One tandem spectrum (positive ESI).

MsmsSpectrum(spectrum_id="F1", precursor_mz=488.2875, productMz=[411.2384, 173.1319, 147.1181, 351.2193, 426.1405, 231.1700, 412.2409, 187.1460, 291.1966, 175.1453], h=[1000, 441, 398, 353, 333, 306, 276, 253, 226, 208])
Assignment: Best ion formula, uncertain: C24H42NO9+. This scan alone may not settle the call. Retention time: 320 s.

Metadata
Source: Homo sapiens
Instrument: maXis
Study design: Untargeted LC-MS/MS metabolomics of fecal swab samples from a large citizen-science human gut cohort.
Material: feces
Clinical group: unhealthy (not otherwise specified)
Extract: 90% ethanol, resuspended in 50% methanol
Study: AmericanGut3K dataset
Accession: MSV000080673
